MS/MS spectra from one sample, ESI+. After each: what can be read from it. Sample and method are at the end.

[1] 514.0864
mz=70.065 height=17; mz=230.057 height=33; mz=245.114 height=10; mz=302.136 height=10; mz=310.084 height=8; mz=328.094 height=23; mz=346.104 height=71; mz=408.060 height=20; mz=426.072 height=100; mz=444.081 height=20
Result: C19H21N3O12P+; most likely C19H20N3O12P as [M+H]+. No structure assigned. Confidence 0.88. RT 2.6 min.
Peak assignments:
  426.072: C18H19O10P+•
  310.084: C14H17NO5P+
  230.057: C9H13NO4P+
  70.065: C4H8N+
Possible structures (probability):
  0.17 C=C(OP(=O)(O)OCC(O)C(O)C(O)Cn1c2nc(=O)[nH]c(=O)c-2cc2ccc(O)cc21)C(=O)O as [M+H]+
  0.07 O=C(O)C(O)COP(=O)(O)OCC(O)C(O)C(O)Cn1c2cc(=O)ccc-2cc2c(=O)[nH]c(=O)[nH]c21 as [M+H-H2O]+
  0.76 something else

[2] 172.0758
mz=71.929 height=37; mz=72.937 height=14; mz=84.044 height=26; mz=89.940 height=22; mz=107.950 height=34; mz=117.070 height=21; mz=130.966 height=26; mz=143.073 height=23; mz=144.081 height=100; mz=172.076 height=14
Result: Composition C11H10NO+; not identified further. A better scan would help confirm this. Confidence 0.98. RT 2.6 min.
Peak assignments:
  172.076: C11H10NO+ precursor
  144.081: C10H10N+ (loss of CO)
  143.073: C10H9N+•
  117.070: C9H9+ (loss of C2HNO)
  84.044: C4H6NO+ (loss of C7H4)
Possible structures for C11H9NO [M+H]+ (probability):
  0.31 2-(1H-indol-3-yl)prop-2-enal, C=C(C=O)c1c[nH]c2ccccc12
  0.69 something else

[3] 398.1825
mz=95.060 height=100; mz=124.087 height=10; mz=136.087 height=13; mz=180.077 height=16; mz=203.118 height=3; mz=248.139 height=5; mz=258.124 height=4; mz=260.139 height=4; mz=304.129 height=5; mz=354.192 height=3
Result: C20H24N5O4+; most likely C20H23N5O4 as [M+H]+. No structure assigned. Confidence 0.89. RT 2.7 min.
Peak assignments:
  304.129: C15H18N3O4+ (loss of C5H6N2)
  248.139: C13H18N3O2+ (loss of C7H6N2O2)
  180.077: C8H10N3O2+
  136.087: C7H10N3+
  124.087: C6H10N3+
  95.060: C5H7N2+

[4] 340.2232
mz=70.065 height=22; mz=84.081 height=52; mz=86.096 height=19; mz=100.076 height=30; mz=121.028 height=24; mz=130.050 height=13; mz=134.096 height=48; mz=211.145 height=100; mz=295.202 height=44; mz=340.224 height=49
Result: Best ion formula, uncertain: C17H30N3O4+. Confidence 0.65. RT 2.7 min.
Peak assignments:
  340.224: C17H30N3O4+ precursor
  295.202: C16H27N2O3+ (loss of CH3NO)
  211.145: C11H19N2O2+ (loss of C6H11NO2)
  134.096: C9H12N+
  130.050: C5H8NO3+
  121.028: C7H5O2+
  100.076: C5H10NO+
  86.096: C5H12N+
  84.081: C5H10N+
  70.065: C4H8N+

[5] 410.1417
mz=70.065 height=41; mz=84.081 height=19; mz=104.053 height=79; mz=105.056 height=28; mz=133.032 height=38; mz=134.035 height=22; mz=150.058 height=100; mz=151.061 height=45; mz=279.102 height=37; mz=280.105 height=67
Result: Best ion formula, uncertain: C15H28N3O6S2+. Confidence 0.61. RT 2.7 min.
Peak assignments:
  280.105: C14H20N2S2+•
  279.102: C10H19N2O5S+ (loss of C5H9NOS)
  150.058: C5H12NO2S+
  134.035: C6H4N3O+
  133.032: C5H9O2S+
  104.053: C4H10NS+
  84.081: C5H10N+
  70.065: C4H8N+
Possible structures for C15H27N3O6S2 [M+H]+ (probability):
  0.08 CSCCC(NC(=O)C(CCSC)NC(=O)CCC(N)C(=O)O)C(=O)O (in silico)
  0.08 Met-Glu-Met, CSCCC(N)C(=O)NC(CCC(=O)O)C(=O)NC(CCSC)C(=O)O
  0.03 Glu-Met-Met, CSCCC(NC(=O)C(CCSC)NC(=O)C(N)CCC(=O)O)C(=O)O
  0.81 something else

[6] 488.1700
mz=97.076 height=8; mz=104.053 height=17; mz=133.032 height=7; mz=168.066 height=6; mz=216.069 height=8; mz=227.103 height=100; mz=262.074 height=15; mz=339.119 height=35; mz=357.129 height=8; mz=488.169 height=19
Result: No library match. Tentative formulas, best first: C20H30N3O9S+, score 0.54. Under C20H30N3O9S+: assigned ions: 357.129 C15H21N2O8+, 339.119 C15H19N2O7+, 262.074 C10H16NO5S+, 227.103 C10H15N2O4+, 216.069 C9H14NO3S+, 168.066 C8H10NO3+, 133.032 C5H9O2S+, 104.053 C4H10NS+, 97.076 C5H9N2+. RT 2.7 min.

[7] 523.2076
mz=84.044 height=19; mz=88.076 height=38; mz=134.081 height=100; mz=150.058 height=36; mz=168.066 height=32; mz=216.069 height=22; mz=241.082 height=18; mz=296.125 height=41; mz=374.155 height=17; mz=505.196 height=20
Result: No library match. Tentative formulas, best first: C20H35N4O10S+, score 0.34. Mass differences fit H2O to 505.196. Small ions: 168.066 C8H10NO3+, 134.081 C5H12NO3+, 88.076 C4H10NO+, 84.044 C4H6NO+. RT 2.7 min.

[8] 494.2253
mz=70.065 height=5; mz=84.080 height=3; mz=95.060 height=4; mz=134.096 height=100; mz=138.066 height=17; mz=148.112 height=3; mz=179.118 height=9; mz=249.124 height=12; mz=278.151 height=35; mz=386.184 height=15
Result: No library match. Formula: undetermined. Small ions: 138.066 C6H8N3O+, 134.096 C9H12N+. RT 2.7 min.

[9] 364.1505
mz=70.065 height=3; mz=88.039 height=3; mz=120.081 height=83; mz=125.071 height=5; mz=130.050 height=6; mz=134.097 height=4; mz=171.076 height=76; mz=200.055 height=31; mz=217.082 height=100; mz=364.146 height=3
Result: C17H22N3O6+; most likely C17H21N3O6 as [M+H]+. No structure assigned. Likely class: Carboxylic acids and derivatives. Confidence 0.71. RT 2.7 min.
Peak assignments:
  364.146: C17H22N3O6+ precursor
  217.082: C8H13N2O5+ (loss of C9H9NO)
  200.055: C8H10NO5+ (loss of C9H12N2O)
  171.076: C7H11N2O3+ (loss of C10H11NO3)
  130.050: C5H8NO3+
  125.071: C6H9N2O+
  120.081: C8H10N+
Possible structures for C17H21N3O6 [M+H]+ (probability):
  0.12 COC(=O)C=CC(=O)NCC(NC(=O)C(N)Cc1ccccc1)C(=O)O
  0.03 NC(Cc1ccccc1)C(=O)NC(CN1C(=O)CCC1C(=O)O)C(=O)O (in silico)
  0.03 C=C(NC(=O)C(N)Cc1ccccc1)C(=O)NC(CCC(=O)O)C(=O)O (in silico)
  0.82 something else

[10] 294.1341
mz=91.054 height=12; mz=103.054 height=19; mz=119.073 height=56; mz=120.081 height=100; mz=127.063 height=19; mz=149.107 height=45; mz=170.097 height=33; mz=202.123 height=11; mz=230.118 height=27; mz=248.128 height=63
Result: C15H20NO5+; most likely C15H19NO5 as [M+H]+. No structure assigned. A better scan would help confirm this. Confidence 0.72. RT 2.7 min.
Peak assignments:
  248.128: C14H18NO3+ (loss of CH2O2)
  230.118: C14H16NO2+ (loss of CH2O2 + H2O)
  202.123: C13H16NO+ (loss of C2H4O4)
  170.097: C12H12N+ (loss of C3H8O5)
  120.081: C8H10N+ (loss of C7H10O5)
  119.073: C8H9N+•
  103.054: C8H7+ (loss of C7H13NO5)
  91.054: C7H7+

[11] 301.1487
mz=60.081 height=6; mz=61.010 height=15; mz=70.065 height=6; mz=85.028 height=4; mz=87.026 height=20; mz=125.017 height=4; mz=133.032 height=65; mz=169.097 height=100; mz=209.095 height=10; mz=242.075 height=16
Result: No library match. Formula: undetermined. Mass differences fit C3H9N to 242.075. Small ions: 70.065 C4H8N+, 60.081 C3H10N+. RT 2.8 min.

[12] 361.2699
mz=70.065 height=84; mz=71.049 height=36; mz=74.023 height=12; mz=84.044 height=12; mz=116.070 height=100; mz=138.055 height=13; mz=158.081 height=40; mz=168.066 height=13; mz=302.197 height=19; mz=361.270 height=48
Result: Best ion formula, uncertain: C18H37N2O5+. Confidence 0.56. RT 2.8 min.
Peak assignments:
  361.270: C18H37N2O5+ precursor
  302.197: C15H28NO5+ (loss of C3H9N)
  168.066: C8H10NO3+ (loss of C10H27NO2)
  158.081: C7H12NO3+
  138.055: C7H8NO2+
  116.070: C5H10NO2+
  84.044: C4H6NO+
  74.023: C2H4NO2+
  71.049: C4H7O+
  70.065: C4H8N+

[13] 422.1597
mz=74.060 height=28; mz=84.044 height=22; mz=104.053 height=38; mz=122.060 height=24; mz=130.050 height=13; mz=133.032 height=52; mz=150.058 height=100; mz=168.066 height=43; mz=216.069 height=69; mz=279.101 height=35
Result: C16H28N3O8S+; most likely C16H27N3O8S as [M+H]+. No structure assigned. Likely class: Carboxylic acids and derivatives. Confidence 0.86. RT 2.8 min.
Peak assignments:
  279.101: C10H19N2O5S+ (loss of C6H9NO3)
  216.069: C9H14NO3S+
  168.066: C8H10NO3+
  150.058: C5H12NO2S+
  133.032: C5H9O2S+
  130.050: C5H8NO3+
  122.060: C7H8NO+
  104.053: C4H10NS+
  84.044: C4H6NO+
  74.060: C3H8NO+

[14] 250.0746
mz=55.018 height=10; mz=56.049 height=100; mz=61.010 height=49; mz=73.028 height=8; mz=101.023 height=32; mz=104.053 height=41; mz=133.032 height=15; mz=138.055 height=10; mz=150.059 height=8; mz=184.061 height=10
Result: [M+H]+ of C9H15NO5S, probably N-succinyl methionine, CSCCC(NC(=O)CCC(=O)O)C(=O)O. Likely class: Carboxylic acids and derivatives. Confidence 0.73. RT 2.8 min.
Peak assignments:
  184.061: C8H10NO4+ (loss of CH6OS)
  150.059: C5H12NO2S+ (*NC(CCSC)C(=O)O)
  138.055: C7H8NO2+ (loss of C2H8O3S)
  133.032: C5H9O2S+ (*C(CCSC)C(=O)O)
  104.053: C4H10NS+ (loss of C5H6O5)
  101.023: C4H5O3+ (*C(=O)CCC(=O)O)
  73.028: C3H5O2+ (loss of C6H11NO3S)
  61.010: C2H5S+ (loss of C7H11NO5)
  56.049: C3H6N+ (loss of C6H10O5S)
  55.018: C3H3O+ (loss of C6H13NO4S)
Possible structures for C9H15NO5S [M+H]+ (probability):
  0.73 N-succinyl methionine, CSCCC(NC(=O)CCC(=O)O)C(=O)O
  0.27 something else

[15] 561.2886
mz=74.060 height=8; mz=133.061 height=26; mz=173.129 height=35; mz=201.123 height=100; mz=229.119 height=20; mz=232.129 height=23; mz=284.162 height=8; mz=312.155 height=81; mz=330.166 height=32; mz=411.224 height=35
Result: Best ion formula, uncertain: C23H41N6O10+. Confidence 0.51. RT 2.8 min.
Peak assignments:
  411.224: C19H31N4O6+ (loss of C4H10N2O4)
  330.166: C14H24N3O6+
  312.155: C14H22N3O5+
  232.129: C9H18N3O4+
  201.123: C9H17N2O3+
  173.129: C8H17N2O2+
  133.061: C4H9N2O3+
  74.060: C3H8NO+

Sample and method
Sample origin: Amycolatopsis japonicum
Mass spectrometer: Orbitrap ID-X
Preparation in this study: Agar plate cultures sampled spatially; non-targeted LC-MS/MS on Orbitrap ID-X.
Genotype: EDDS gene deletion mutant
Setting: agar plate
Data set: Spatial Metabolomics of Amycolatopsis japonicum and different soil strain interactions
